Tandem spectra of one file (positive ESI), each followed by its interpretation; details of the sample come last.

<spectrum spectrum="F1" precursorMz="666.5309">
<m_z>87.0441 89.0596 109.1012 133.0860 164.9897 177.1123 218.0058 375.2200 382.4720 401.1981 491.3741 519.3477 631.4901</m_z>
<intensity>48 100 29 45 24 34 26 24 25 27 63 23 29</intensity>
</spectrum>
Ion formula probably C39H72NO7+. A better scan would help confirm this. (p = 0.69). Retention time: 4.0 min. Energy setting: 35.
Structure candidates for C39H68O7 [M+NH4]+, most likely first: Uvaricin, CCCCCCCCCCC(OC(C)=O)C1CCC(C2CCC(C(O)CCCCCCCCCCCCC3=CC(C)OC3=O)O2)O1, p=20% | not listed, p=80%
Peaks: 87.0441 = C4H7O2+ | 109.1012 = C8H13+ | 491.3741 = C30H51O5+ (loss of C9H21NO2)

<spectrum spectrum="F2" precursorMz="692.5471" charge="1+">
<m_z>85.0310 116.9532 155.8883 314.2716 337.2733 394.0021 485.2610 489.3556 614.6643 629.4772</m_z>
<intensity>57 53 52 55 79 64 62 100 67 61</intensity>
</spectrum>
Ion formula probably C39H75NNaO7+. Another ion of the same compound would help confirm this. Retention time: 4.0 min. Energy setting: 35.

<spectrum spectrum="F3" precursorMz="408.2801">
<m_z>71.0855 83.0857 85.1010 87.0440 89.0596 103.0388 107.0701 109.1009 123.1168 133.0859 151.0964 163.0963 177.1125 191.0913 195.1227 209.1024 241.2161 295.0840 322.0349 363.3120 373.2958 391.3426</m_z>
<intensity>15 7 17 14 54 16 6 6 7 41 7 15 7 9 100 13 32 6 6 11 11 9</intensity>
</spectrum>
Fragments with one fitting formula: 163.0963 C7H15O4+, 151.0964 C6H15O4+, 133.0859 C6H13O3+, 123.1168 C9H15+, 109.1009 C8H13+, 107.0701 C4H11O3+, 103.0388 C4H7O3+, 89.0596 C4H9O2+, 87.0440 C4H7O2+, 85.1010 C6H13+, 83.0857 C6H11+, 71.0855 C5H11+. Possible markers: 133.0859 (polyethylene glycol unit), 89.0596 (polyethylene glycol unit). The spectrum may be mixed. Retention time: 4.0 min. Energy setting: 35.

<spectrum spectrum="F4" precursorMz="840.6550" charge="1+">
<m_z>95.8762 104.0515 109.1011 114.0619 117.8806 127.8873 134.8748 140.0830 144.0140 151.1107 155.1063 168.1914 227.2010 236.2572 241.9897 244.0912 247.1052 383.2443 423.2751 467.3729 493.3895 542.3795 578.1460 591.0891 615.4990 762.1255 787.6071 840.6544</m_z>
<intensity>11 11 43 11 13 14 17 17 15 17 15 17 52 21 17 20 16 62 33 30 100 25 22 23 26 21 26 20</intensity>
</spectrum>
Fragments with one fitting formula: 155.1063 C9H15O2+, 109.1011 C8H13+. Retention time: 4.0 min. Energy setting: 35.

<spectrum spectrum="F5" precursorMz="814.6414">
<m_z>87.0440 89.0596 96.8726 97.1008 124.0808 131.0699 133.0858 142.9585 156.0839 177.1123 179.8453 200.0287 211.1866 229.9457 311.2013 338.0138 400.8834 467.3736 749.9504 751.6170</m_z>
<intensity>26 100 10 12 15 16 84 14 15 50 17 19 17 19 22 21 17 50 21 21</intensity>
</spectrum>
Fragments with one fitting formula: 133.0858 C6H13O3+, 131.0699 C6H11O3+, 97.1008 C7H13+, 89.0596 C4H9O2+, 87.0440 C4H7O2+. Possible markers: 133.0858 (polyethylene glycol unit), 89.0596 (polyethylene glycol unit). Retention time: 4.0 min. Energy setting: 35.

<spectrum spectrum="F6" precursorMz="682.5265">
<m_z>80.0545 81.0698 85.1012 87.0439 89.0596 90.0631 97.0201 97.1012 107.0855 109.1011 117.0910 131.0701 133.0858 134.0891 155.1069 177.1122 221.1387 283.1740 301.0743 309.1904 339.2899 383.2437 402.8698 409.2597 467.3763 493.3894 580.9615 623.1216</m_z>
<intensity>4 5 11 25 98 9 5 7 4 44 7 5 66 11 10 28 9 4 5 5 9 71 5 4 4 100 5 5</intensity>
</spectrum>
Ion formula probably C39H72NO8+. The spectrum may be mixed. Retention time: 4.0 min. Energy setting: 35.
Peaks: 81.0698 = C6H9+ | 85.1012 = C6H13+ | 87.0439 = C4H7O2+ | 97.1012 = C7H13+ | 107.0855 = C8H11+ | 109.1011 = C8H13+ | 117.0910 = C6H13O2+ | 131.0701 = C6H11O3+ | 155.1069 = C9H15O2+ | 283.1740 = C12H27O7+ | 309.1904 = C14H29O7+ | 339.2899 = C21H39O3+ | 383.2437 = C21H35O6+ | 409.2597 = C23H37O6+ | 493.3894 = C30H53O5+ (loss of C9H19NO3)

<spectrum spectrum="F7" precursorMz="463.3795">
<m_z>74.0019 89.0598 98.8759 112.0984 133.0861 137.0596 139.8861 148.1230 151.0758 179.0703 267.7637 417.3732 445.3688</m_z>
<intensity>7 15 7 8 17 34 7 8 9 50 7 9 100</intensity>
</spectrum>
Ion formula probably C29H51O4+. (p = 0.67) The spectrum may be mixed. Retention time: 4.0 min. Energy setting: 35.
Structure candidates for C29H50O4 [M+H]+, most likely first: Alpha-Tocospiro A, CC(=O)C1(O)C(C)=C(C)C(=O)C12CCC(C)(CCCC(C)CCCC(C)CCCC(C)C)O2, p=15% | CC(=O)C12OC(C)(CCCC(C)CCCC(C)CCCC(C)C)CCC1(O)C(=O)C(C)=C2C, p=12% | CC1=C(CCC(C)(O)CCCC(C)CCCC(C)CCCC(C)C)C(=O)C2(C)OC2(C)C1=O, p=5% | 6-henicosyl-2,4-dihydroxy-3-methylbenzoic acid, CCCCCCCCCCCCCCCCCCCCCc1cc(O)c(C)c(O)c1C(=O)O, p=5% | not listed, p=63%
Peaks: 137.0596 = C8H9O2+ | 151.0758 = C9H11O2+ | 179.0703 = C10H11O3+ | 417.3732 = C28H49O2+ (loss of CH2O2) | 445.3688 = C29H49O3+ (loss of H2O)

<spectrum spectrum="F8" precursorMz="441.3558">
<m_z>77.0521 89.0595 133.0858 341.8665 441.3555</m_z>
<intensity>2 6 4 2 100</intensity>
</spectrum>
Tentatively 2-[2-[2-(2-hexadecoxyethoxy)ethoxy]ethoxy]ethanol, CCCCCCCCCCCCCCCCOCCOCCOCCOCCO or a related isomer (C24H50O5, [M+Na]+). (p = 0.52). Retention time: 4.1 min. Energy setting: 35.

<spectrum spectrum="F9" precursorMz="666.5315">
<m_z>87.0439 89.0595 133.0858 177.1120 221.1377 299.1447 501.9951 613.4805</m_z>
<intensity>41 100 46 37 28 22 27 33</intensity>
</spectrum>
Ion formula probably C39H72NO7+. A better scan would help confirm this. (p = 0.69) The spectrum may be mixed. Retention time: 4.1 min. Energy setting: 35.
Structure candidates for C39H68O7 [M+NH4]+, most likely first: Uvaricin, CCCCCCCCCCC(OC(C)=O)C1CCC(C2CCC(C(O)CCCCCCCCCCCCC3=CC(C)OC3=O)O2)O1, p=20% | not listed, p=80%
Peaks: 87.0439 = C4H7O2+ | 613.4805 = C39H65O5+ (loss of 2 H2O + NH3)

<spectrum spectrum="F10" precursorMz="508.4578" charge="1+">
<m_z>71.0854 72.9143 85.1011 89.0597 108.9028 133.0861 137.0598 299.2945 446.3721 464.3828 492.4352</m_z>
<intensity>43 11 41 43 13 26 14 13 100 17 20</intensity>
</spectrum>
Ion formula probably C28H62NO6+. Another ion of the same compound would help confirm this. Retention time: 4.1 min. Energy setting: 35.

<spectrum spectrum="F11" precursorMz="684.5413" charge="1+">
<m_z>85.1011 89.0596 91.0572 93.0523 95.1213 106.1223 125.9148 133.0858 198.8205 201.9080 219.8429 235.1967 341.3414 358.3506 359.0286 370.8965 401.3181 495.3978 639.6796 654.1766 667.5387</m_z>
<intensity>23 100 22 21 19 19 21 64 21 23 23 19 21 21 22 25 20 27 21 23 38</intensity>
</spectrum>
Ion formula probably C39H74NO8+. Much of the strong signal is not assigned to this ion. Retention time: 4.1 min. Energy setting: 35.

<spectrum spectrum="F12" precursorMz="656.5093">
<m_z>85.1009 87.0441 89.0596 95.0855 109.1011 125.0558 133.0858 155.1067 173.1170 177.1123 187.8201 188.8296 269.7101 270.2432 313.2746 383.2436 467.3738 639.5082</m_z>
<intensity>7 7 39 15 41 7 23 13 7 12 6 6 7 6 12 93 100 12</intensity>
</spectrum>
Ion formula probably C37H70NO8+. Retention time: 4.1 min. Energy setting: 35.
Peaks: 85.1009 = C6H13+ | 87.0441 = C4H7O2+ | 95.0855 = C7H11+ | 109.1011 = C8H13+ | 155.1067 = C9H15O2+ | 173.1170 = C9H17O3+ | 270.2432 = C16H32NO2+ | 313.2746 = C19H37O3+ | 383.2436 = C21H35O6+ | 467.3738 = C28H51O5+ (loss of C9H19NO3) | 639.5082 = C37H69NO7+•

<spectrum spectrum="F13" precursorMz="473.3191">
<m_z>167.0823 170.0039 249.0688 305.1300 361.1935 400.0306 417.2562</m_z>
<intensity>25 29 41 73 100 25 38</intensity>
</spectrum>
Ion C29H46O3P+, likely [M+H]+ of C29H45O3P; structure open. (p = 0.89) The spectrum may be mixed. Retention time: 4.1 min. Energy setting: 35.
Structure candidates for C29H45O3P [M+H]+, most likely first: CC(C)(C)c1ccc(OP(C)(=O)Oc2ccc(C(C)(C)C)cc2C(C)(C)C)c(C(C)(C)C)c1, p=25% | bis(2,4-ditert-butylphenyl) methyl phosphite, COP(Oc1ccc(C(C)(C)C)cc1C(C)(C)C)Oc1ccc(C(C)(C)C)cc1C(C)(C)C, p=14% | Cc1cc(C(C)(C)C)c(OP(O)Oc2ccc(C(C)(C)C)cc2C(C)(C)C)c(C(C)(C)C)c1, p=11% | not listed, p=50%
Peaks: 167.0823 = C6H16O3P+ | 305.1300 = C17H22O3P+ (loss of C12H24) | 361.1935 = C21H30O3P+ (loss of C8H16) | 417.2562 = C25H38O3P+ (loss of C4H8)

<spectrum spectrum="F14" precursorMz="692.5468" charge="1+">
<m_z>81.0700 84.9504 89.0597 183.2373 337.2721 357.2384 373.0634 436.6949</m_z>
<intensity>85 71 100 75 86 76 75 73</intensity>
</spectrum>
Ion formula probably C41H74NO7+. Another ion of the same compound would help confirm this. Retention time: 4.1 min. Energy setting: 35.

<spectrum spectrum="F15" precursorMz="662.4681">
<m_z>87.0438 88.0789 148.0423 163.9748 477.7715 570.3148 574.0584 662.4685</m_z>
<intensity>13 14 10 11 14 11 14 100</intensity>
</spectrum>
Ion formula probably C31H68NO13+. A better scan would help confirm this. Retention time: 4.1 min. Energy setting: 35.

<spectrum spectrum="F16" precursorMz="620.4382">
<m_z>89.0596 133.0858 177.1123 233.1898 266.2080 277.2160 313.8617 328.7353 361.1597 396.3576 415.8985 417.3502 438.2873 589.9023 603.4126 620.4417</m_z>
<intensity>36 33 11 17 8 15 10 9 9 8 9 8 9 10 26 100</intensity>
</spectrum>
Fragments with one fitting formula: 133.0858 C6H13O3+, 89.0596 C4H9O2+. Possible markers: 133.0858 (polyethylene glycol unit), 89.0596 (polyethylene glycol unit). Retention time: 4.1 min. Energy setting: 35.

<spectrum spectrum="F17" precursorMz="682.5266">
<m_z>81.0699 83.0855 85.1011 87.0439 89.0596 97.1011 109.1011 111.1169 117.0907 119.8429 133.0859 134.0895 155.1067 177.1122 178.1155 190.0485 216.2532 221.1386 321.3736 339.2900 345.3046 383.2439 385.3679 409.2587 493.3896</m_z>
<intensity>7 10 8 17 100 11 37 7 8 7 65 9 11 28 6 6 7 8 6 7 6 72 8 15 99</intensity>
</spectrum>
Ion formula probably C39H72NO8+. A better scan would help confirm this. (p = 0.74) The spectrum may be mixed. Retention time: 4.1 min. Energy setting: 35.
Peaks: 81.0699 = C6H9+ | 83.0855 = C6H11+ | 85.1011 = C6H13+ | 87.0439 = C4H7O2+ | 97.1011 = C7H13+ | 109.1011 = C8H13+ | 111.1169 = C8H15+ | 117.0907 = C6H13O2+ | 155.1067 = C9H15O2+ | 339.2900 = C21H39O3+ | 383.2439 = C21H35O6+ | 385.3679 = C24H49O3+ | 409.2587 = C23H37O6+ | 493.3896 = C30H53O5+ (loss of C9H19NO3)

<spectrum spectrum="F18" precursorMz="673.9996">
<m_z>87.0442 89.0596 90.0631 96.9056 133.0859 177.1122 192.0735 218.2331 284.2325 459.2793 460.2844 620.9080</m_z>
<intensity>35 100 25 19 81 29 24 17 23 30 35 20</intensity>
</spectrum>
Fragments with one fitting formula: 133.0859 C6H13O3+, 89.0596 C4H9O2+, 87.0442 C4H7O2+. Possible markers: 133.0859 (polyethylene glycol unit), 89.0596 (polyethylene glycol unit). The spectrum may be mixed. Retention time: 4.1 min. Energy setting: 35.

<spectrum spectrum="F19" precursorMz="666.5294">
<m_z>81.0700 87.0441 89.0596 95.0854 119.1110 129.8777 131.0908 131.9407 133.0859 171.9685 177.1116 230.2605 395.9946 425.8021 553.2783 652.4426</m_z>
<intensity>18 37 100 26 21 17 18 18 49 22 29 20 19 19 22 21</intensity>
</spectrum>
Fragments with one fitting formula: 133.0859 C6H13O3+, 95.0854 C7H11+, 89.0596 C4H9O2+, 87.0441 C4H7O2+, 81.0700 C6H9+. Possible markers: 133.0859 (polyethylene glycol unit), 89.0596 (polyethylene glycol unit). The spectrum may be mixed. Retention time: 4.1 min. Energy setting: 35.

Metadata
Source: Homo sapiens
Instrument: Obitrap ID-X Tribrid
Clinical group: deceased body donor
Time: 2-10 days (fresh, pre-placement)
Material: tibial bone
Decomposition stage: Fresh
Method: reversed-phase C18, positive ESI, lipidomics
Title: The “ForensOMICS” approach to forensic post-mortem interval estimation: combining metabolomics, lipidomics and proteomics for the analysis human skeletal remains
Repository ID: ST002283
